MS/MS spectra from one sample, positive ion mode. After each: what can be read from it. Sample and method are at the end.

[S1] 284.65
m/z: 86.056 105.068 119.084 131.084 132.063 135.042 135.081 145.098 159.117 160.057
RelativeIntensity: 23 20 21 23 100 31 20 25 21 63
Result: No confident formula. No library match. Elutes at 15.4 min.

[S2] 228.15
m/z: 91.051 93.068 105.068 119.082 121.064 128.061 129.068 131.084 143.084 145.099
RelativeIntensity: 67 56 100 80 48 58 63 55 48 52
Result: No confident formula. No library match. Elutes at 15.3 min.

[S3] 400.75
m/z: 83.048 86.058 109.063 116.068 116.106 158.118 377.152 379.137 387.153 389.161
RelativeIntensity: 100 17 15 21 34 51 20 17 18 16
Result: Small ions: 158.118 C8H16NO2+. No confident formula. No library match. Elutes at 15.4 min.

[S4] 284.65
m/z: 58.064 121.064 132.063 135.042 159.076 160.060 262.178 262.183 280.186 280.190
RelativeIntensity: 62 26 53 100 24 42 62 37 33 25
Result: No confident formula. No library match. Elutes at 15.4 min.

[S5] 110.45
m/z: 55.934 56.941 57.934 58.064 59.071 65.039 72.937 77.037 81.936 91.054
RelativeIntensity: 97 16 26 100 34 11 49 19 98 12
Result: No confident formula. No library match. Elutes at 15.4 min.

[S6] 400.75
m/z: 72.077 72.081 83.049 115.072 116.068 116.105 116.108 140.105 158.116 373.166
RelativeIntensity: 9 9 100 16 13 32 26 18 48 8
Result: Small ions: 83.049 C5H7O+, 72.081 C4H10N+. No confident formula. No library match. Elutes at 15.3 min.

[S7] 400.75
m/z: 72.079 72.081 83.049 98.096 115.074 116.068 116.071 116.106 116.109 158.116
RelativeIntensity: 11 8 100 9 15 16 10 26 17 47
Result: Small ions: 98.096 C6H12N+, 83.049 C5H7O+, 72.081 C4H10N+. No confident formula. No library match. Elutes at 15.4 min.

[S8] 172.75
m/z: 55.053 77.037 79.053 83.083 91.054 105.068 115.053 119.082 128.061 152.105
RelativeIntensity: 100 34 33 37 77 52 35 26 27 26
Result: No confident formula. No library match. Elutes at 15.4 min.

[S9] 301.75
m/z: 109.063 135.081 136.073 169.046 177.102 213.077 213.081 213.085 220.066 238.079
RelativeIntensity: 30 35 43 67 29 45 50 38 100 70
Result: No confident formula. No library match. Elutes at 15.3 min.

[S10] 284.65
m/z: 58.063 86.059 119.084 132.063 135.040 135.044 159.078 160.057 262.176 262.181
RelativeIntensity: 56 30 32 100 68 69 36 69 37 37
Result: No confident formula. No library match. Elutes at 15.4 min.

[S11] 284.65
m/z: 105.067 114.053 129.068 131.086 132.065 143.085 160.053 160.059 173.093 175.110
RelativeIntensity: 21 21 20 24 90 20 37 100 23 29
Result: No confident formula. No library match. Elutes at 15.4 min.

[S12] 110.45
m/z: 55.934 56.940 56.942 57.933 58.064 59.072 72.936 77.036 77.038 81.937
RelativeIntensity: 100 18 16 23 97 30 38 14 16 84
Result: No confident formula. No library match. Elutes at 15.4 min.

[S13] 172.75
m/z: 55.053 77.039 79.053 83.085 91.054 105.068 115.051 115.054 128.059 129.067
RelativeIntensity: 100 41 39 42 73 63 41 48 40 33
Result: No confident formula. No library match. Elutes at 15.4 min.

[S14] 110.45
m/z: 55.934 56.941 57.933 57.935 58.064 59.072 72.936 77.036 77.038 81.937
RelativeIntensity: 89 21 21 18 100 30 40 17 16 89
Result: No confident formula. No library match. Elutes at 15.4 min.

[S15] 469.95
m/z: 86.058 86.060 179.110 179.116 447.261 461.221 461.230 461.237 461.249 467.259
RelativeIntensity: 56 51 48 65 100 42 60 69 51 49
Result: Small ions: 86.060 C4H8NO+. No confident formula. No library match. Elutes at 15.4 min.

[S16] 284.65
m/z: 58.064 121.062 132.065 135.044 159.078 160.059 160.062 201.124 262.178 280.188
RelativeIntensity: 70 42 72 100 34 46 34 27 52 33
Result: No confident formula. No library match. Elutes at 15.4 min.

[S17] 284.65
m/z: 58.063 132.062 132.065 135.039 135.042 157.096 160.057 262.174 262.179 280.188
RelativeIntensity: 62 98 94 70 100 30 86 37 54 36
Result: No confident formula. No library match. Elutes at 15.4 min.

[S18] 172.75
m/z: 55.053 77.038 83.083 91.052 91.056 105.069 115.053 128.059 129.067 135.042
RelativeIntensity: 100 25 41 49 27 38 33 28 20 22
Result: No confident formula. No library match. Elutes at 15.4 min.

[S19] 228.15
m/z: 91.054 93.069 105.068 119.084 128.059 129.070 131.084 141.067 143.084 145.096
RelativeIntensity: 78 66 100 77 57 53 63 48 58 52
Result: Small ions: 129.070 C10H9+. No confident formula. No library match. Elutes at 15.4 min.

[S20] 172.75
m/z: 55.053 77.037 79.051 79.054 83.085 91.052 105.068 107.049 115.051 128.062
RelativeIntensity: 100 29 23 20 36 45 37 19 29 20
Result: No confident formula. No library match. Elutes at 15.4 min.

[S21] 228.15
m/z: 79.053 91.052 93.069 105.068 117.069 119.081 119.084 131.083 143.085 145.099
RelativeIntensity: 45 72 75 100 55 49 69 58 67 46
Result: Small ions: 143.085 C11H11+. No confident formula. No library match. Elutes at 15.4 min.

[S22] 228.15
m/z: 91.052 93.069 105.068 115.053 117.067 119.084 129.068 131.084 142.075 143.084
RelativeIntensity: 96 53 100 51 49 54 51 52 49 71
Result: No confident formula. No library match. Elutes at 15.4 min.

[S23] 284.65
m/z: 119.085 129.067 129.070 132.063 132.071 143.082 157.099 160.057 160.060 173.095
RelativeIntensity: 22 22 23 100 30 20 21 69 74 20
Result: No confident formula. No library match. Elutes at 15.3 min.

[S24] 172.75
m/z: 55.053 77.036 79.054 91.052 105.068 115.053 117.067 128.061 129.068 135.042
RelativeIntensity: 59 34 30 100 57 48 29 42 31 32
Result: No confident formula. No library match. Elutes at 15.4 min.

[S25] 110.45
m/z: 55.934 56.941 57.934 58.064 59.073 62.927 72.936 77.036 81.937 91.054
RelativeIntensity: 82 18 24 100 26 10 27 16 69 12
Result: No confident formula. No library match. Elutes at 15.4 min.

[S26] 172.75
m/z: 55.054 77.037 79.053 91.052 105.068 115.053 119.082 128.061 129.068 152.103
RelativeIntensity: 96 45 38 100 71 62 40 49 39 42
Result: No confident formula. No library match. Elutes at 15.4 min.

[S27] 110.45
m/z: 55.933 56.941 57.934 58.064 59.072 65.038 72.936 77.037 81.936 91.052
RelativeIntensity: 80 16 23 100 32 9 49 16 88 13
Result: No confident formula. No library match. Elutes at 15.4 min.

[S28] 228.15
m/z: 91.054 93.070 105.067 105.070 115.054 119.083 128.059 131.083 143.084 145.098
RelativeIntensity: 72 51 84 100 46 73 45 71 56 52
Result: Small ions: 115.054 C9H7+, 105.070 C8H9+, 93.070 C7H9+, 91.054 C7H7+. Often a marker: 91.054 (benzyl or tropylium); isomers are possible. No confident formula. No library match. Elutes at 15.4 min.

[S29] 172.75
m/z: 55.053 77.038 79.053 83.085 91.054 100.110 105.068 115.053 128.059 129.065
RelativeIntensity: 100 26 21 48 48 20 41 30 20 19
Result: No confident formula. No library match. Elutes at 15.4 min.

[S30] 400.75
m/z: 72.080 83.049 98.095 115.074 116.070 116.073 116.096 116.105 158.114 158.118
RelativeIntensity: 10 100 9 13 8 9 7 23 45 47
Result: Small ions: 158.118 C8H16NO2+, 83.049 C5H7O+. No confident formula. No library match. Elutes at 15.4 min.

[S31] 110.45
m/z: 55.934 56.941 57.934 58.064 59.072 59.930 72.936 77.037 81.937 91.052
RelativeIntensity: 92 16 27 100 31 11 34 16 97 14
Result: No confident formula. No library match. Elutes at 15.4 min.

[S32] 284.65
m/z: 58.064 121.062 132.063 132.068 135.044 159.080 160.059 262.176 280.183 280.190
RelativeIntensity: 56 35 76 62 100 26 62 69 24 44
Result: No confident formula. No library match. Elutes at 15.4 min.

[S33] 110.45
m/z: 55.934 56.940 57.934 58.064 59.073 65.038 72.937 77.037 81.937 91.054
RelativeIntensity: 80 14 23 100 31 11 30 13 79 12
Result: No confident formula. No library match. Elutes at 15.3 min.

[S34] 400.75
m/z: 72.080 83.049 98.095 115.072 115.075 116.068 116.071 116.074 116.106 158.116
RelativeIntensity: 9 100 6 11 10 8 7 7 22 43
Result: Small ions: 115.075 C6H11O2+, 83.049 C5H7O+. No confident formula. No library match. Elutes at 15.4 min.

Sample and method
Study organism: Water
Study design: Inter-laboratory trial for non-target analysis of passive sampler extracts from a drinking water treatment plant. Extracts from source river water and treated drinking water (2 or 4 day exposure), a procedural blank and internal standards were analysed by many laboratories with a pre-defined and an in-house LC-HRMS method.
Material: drinking water passive sampler extract
Method: in-house method, reversed-phase LC-HRMS
